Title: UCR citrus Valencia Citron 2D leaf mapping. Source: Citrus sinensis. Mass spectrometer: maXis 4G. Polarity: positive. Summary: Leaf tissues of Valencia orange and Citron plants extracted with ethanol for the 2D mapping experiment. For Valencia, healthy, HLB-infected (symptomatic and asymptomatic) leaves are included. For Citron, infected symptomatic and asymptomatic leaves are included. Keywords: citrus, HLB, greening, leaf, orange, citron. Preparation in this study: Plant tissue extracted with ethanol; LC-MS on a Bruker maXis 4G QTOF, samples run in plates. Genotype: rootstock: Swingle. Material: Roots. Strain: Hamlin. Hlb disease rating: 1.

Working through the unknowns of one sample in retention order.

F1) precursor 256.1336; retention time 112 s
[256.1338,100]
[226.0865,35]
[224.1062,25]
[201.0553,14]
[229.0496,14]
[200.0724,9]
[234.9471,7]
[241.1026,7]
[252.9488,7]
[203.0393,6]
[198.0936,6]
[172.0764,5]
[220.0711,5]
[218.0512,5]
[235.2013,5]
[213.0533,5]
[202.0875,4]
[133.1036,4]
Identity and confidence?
Main product ions: 226.0865 C14H12NO2+, 224.1062 C15H14NO+, 200.0724 C12H10NO2+. Likely formula C16H17NO2 ([M+H]+, ion C16H18NO2+).

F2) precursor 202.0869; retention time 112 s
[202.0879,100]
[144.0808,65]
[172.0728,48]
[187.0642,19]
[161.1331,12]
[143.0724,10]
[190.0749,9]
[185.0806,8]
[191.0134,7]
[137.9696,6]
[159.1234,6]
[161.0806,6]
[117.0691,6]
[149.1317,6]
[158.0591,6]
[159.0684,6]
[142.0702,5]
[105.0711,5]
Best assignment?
Assigned ions: 158.0591 C10H8NO+, 144.0808 C10H10N+, 117.0691 C9H9+, 105.0711 C8H9+. Ion formula probably C12H12NO2+. Confidence 0.73.
Chance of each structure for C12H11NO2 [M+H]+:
0.15 2,3-dihydro-8-methoxyfuro(2,3-b)quinoline, COc1cccc2cc3c(nc12)OCC3
0.03 2-(1,3-benzodioxol-5-yl)-4-methyl-1H-pyrrole, Cc1c[nH]c(-c2ccc3c(c2)OCO3)c1
0.82 none of these

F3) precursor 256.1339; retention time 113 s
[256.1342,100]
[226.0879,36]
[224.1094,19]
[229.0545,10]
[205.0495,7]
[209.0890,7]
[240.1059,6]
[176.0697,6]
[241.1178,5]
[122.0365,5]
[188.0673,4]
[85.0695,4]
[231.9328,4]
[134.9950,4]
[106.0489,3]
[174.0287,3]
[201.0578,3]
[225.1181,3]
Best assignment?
Main product ions: 226.0879 C14H12NO2+, 176.0697 C10H10NO2+. Ion formula probably C16H18NO2+.

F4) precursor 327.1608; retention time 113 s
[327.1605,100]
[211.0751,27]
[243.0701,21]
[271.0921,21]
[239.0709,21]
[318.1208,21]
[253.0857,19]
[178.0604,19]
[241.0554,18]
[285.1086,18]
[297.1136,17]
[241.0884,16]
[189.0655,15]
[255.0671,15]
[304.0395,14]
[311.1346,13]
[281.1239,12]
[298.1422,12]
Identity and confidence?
Fragments: 297.1136 C18H17O4+, 253.0857 C16H13O3+, 239.0709 C15H11O3+, 211.0751 C14H11O2+. Ion formula probably C20H23O4+. Some main peaks are unassigned, so the spectrum may be mixed.

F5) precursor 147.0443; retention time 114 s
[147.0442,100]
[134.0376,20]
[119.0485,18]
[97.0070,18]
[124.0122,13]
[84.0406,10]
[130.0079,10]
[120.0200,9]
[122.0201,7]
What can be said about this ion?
Ion formula probably C9H7O2+.

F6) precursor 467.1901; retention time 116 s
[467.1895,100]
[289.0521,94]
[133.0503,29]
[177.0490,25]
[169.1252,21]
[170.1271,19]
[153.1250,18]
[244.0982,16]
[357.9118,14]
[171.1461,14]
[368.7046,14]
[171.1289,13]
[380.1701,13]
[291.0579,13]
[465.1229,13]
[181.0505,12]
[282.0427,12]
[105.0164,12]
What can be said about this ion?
Ion formula probably C21H32NaO10+. This ion alone may not settle the call.

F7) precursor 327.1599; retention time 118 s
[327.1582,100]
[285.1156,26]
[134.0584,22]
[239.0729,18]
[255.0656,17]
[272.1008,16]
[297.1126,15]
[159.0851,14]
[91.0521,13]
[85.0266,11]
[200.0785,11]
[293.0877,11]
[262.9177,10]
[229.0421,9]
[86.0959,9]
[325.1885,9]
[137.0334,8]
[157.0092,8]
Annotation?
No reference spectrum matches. Formula: undetermined. By mass alone: 86.0959 C5H12N+.

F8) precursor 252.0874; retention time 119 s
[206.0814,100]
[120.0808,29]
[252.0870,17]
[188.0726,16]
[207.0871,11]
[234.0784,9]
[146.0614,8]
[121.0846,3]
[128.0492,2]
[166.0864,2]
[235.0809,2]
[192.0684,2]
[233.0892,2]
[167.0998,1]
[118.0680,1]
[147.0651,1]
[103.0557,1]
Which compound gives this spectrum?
Peaks explained: 206.0814 C11H12NO3+, 120.0808 C8H10N+. [M+H]+ of C12H13NO5, probably n-carboxyacetyl-d-phenylalanine, O=C(O)CC(=O)NC(Cc1ccccc1)C(=O)O. Class: Carboxylic acids and derivatives. Confidence 0.74.
Chance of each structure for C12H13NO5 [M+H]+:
0.74 n-carboxyacetyl-d-phenylalanine, O=C(O)CC(=O)NC(Cc1ccccc1)C(=O)O
0.26 none of these

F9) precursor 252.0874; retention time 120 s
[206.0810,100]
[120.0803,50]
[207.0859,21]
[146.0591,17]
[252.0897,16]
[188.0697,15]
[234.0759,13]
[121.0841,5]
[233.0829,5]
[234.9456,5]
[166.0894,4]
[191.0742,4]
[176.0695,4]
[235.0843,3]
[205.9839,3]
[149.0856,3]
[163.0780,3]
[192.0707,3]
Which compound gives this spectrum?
Main product ions: 234.0759 C12H12NO4+, 206.0810 C11H12NO3+, 188.0697 C11H10NO2+, 146.0591 C9H8NO+, 120.0803 C8H10N+. [M+H]+ of C12H13NO5, probably n-carboxyacetyl-d-phenylalanine, O=C(O)CC(=O)NC(Cc1ccccc1)C(=O)O. Class: Carboxylic acids and derivatives. Confidence 0.72.
Chance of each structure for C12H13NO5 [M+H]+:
0.72 n-carboxyacetyl-d-phenylalanine, O=C(O)CC(=O)NC(Cc1ccccc1)C(=O)O
0.28 none of these

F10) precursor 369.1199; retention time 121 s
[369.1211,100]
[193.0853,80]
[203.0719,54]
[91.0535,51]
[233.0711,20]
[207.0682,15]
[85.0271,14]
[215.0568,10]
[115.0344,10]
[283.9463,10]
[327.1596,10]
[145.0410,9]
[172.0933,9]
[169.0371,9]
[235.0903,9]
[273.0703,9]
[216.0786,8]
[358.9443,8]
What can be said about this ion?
Likely formula C17H20O9 ([M+H]+, ion C17H21O9+). A better scan would help confirm this. Confidence 0.72.

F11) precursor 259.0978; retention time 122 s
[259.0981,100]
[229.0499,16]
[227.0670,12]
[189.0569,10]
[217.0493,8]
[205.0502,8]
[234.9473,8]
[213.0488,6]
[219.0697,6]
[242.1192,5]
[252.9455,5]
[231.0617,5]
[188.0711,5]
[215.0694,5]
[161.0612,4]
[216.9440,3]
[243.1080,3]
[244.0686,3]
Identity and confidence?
Peaks explained: 229.0499 C13H9O4+, 217.0493 C12H9O4+, 205.0502 C11H9O4+. Ion formula probably C15H15O4+.

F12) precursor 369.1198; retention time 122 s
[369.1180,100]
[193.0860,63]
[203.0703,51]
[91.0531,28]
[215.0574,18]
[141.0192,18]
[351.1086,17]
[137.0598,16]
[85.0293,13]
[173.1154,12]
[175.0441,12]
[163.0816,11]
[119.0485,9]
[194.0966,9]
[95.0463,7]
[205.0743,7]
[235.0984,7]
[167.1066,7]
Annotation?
Ion formula probably C17H21O9+. A better scan would help confirm this. Confidence 0.76.

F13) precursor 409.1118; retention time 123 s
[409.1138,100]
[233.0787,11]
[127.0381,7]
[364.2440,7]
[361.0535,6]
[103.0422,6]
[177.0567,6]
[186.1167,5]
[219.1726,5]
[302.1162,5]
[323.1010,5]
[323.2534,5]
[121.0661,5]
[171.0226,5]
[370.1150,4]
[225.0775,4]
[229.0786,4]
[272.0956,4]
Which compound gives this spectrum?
Ion formula probably C17H22NaO10+. This ion alone may not settle the call.

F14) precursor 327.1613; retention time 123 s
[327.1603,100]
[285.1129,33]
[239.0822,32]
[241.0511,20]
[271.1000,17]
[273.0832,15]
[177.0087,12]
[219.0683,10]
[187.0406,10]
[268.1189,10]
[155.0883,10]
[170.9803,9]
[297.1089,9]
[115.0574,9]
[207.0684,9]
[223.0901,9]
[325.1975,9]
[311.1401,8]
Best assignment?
Ion formula probably C20H23O4+. A better scan would help confirm this.

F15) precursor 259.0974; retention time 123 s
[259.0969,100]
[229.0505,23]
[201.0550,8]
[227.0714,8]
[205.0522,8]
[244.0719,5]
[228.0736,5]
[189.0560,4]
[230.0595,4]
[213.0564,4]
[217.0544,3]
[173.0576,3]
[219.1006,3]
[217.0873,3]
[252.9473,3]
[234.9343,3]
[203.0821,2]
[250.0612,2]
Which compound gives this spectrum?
Main product ions: 229.0505 C13H9O4+, 227.0714 C14H11O3+, 201.0550 C12H9O3+, 189.0560 C11H9O3+. Likely formula C15H14O4 ([M+H]+, ion C15H15O4+). Confidence 0.86.
Chance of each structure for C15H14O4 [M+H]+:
0.24 Xanthoxyletin, COc1c2c(cc3oc(=O)ccc13)OC(C)(C)C=C2
0.07 5-Methoxyseselin, COc1cc2c(c3oc(=O)ccc13)C=CC(C)(C)O2
0.69 none of these

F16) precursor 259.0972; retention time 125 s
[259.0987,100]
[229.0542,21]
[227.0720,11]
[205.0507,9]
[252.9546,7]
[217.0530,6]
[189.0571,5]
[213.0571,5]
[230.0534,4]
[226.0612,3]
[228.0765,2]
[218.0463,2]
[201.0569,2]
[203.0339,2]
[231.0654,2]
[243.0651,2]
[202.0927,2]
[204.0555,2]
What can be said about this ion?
Composition C15H15O4+; not identified further. A better scan would help confirm this.

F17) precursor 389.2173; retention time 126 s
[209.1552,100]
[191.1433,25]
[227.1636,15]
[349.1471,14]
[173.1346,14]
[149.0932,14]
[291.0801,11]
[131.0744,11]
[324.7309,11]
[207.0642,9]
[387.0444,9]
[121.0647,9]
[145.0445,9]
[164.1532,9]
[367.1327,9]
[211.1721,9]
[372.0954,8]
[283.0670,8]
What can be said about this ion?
Assigned ions: 227.1636 C13H23O3+, 209.1552 C13H21O2+, 207.0642 C11H11O4+, 191.1433 C13H19O+. Likely formula C19H32O8 ([M+H]+, ion C19H33O8+). Confidence 0.83.
Chance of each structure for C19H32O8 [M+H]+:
0.18 icariside B5, CC1=CC(=O)CC(C)(C)C1(O)CCC(C)OC1OC(CO)C(O)C(O)C1O
0.07 Ascleposide E, CC(=O)CCC1C2(C)COC1(C)CC(OC1OC(CO)C(O)C(O)C1O)C2
0.05 5a,6a-Epoxy-7E-megastigmene-3a,9e-diol 3-glucoside, CC(O)C=CC12OC1(C)CC(OC1OC(CO)C(O)C(O)C1O)CC2(C)C
0.70 none of these

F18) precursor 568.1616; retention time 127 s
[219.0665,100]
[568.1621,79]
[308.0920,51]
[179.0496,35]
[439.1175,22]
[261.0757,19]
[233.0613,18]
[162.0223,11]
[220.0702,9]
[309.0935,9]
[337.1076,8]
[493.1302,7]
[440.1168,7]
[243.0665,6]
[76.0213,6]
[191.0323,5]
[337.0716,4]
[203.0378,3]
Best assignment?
Likely formula C24H29N3O11S ([M+H]+, ion C24H30N3O11S+). Class: Carboxylic acids and derivatives. Confidence 0.83.
Chance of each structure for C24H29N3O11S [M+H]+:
0.10 COc1cc2oc(=O)ccc2cc1C(SCC(NC(=O)CCC(N)C(=O)O)C(=O)NCC(=O)O)C(O)C(C)=O
0.09 CC1(C)Oc2cc(O)c3ccc(=O)oc3c2C(SCC(NC(=O)CCC(N)C(=O)O)C(=O)NCC(=O)O)C1O (in silico)
0.03 CC1(C)Oc2c(O)cc3ccc(=O)oc3c2C(SCC(NC(=O)CCC(N)C(=O)O)C(=O)NCC(=O)O)C1O (in silico)
0.78 none of these

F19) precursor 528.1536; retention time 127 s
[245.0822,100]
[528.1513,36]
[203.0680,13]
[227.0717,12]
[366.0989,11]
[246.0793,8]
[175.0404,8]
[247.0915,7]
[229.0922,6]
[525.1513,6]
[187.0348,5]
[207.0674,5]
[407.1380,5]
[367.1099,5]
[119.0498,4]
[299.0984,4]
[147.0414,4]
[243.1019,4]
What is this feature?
Assigned ions: 246.0793 C10H16NO4S+, 227.0717 C14H11O3+, 175.0404 C10H7O3+. Likely formula C23H29NO11S ([M+H]+, ion C23H30NO11S+). Confidence 0.75.
Chance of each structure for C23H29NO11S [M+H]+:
0.20 CC1(C)Oc2ccc3ccc(=O)oc3c2C(SCC(N)C(=O)O)C1OC1OC(CO)C(O)C(O)C1O (in silico)
0.80 none of these

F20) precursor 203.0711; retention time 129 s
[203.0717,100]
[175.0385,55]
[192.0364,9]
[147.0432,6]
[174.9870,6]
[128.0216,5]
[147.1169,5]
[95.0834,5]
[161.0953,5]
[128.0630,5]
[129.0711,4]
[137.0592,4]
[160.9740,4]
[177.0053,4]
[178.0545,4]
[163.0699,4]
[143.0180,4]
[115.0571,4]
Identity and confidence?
Likely formula C12H10O3 ([M+H]+, ion C12H11O3+). Class: Coumarins and derivatives. A better scan would help confirm this. Confidence 0.90.
Chance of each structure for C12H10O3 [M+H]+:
0.31 7-hydroxy-8-prop-2-enylchromen-2-one, C=CCc1c(O)ccc2ccc(=O)oc12
0.06 8-methyl-8,9-dihydrofuro[2,3-h]chromen-2-one, CC1Cc2c(ccc3ccc(=O)oc23)O1
0.04 6-hydroxy-5-prop-2-enylchromen-4-one, C=CCc1c(O)ccc2occc(=O)c12
0.04 6-hydroxy-5-prop-2-enylchromen-2-one, C=CCc1c(O)ccc2oc(=O)ccc12
0.04 7-allyloxycoumarin, C=CCOc1ccc2ccc(=O)oc2c1
0.51 none of these

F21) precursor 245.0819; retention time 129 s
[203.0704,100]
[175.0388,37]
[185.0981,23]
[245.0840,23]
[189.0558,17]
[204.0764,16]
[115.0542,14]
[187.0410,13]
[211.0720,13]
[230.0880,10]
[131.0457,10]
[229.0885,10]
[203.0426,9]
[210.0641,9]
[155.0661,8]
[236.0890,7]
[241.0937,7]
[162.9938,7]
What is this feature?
Assigned ions: 203.0704 C12H11O3+, 189.0558 C11H9O3+, 175.0388 C10H7O3+. Ion formula probably C14H13O4+. Class: Coumarins and derivatives. Confidence 0.73.
Chance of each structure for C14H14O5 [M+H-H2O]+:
0.25 Khellactone, CC1(C)Oc2ccc3ccc(=O)oc3c2C(O)C1O
0.75 none of these

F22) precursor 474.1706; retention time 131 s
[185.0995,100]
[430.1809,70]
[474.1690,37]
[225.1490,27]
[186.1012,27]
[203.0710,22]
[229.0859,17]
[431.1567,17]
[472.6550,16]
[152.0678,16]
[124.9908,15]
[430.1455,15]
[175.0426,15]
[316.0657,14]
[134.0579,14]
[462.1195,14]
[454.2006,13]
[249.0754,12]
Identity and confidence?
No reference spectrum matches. Formula: undetermined. Neutral losses: CO2 to 430.1809.

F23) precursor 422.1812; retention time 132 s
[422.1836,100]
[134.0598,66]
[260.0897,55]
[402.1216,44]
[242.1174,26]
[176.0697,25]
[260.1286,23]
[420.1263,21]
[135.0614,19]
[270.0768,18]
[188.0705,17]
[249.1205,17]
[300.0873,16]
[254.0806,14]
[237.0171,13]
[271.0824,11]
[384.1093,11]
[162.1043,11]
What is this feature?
Likely formula C21H27NO8 ([M+H]+, ion C21H28NO8+). Class: Quinolines and derivatives. A better scan would help confirm this. Confidence 0.87.
Chance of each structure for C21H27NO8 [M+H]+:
0.11 COc1c2c(nc3ccccc13)OC(C)(C)C(OC1OC(CO)C(O)C(O)C1O)C2 (in silico)
0.89 none of these

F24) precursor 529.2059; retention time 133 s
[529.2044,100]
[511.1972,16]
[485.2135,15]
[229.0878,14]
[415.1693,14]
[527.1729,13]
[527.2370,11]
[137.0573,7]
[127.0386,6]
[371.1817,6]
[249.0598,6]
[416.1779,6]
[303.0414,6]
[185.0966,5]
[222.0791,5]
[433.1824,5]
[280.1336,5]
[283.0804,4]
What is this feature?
Ion formula probably C26H34NaO10+. A better scan would help confirm this. Confidence 0.80.

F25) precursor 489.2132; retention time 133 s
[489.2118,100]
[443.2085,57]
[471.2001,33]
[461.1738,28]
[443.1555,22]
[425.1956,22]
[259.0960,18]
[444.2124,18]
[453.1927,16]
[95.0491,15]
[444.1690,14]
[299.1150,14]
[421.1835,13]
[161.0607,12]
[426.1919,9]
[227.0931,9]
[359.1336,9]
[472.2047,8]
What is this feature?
Ion formula probably C26H33O9+. Confidence 0.81.
Chance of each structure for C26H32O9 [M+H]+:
0.14 Ichangin, CC(C)(O)C1CC(=O)C2(C)C(CCC3(C)C(c4ccoc4)OC(=O)C4OC432)C12COC(=O)CC2O
0.07 isolimonoic acid, CC1(C)OCC2(C(O)CC(=O)O)C1CC(=O)C1(C)C2CCC2(C)C(c3ccoc3)OC(=O)C3OC321
0.04 Limonoate A-ring-lactone, CC1(C)OC2CC(=O)OCC23C1CC(=O)C1(C)C3CCC(C)(C(O)c2ccoc2)C12OC2C(=O)O
0.75 none of these
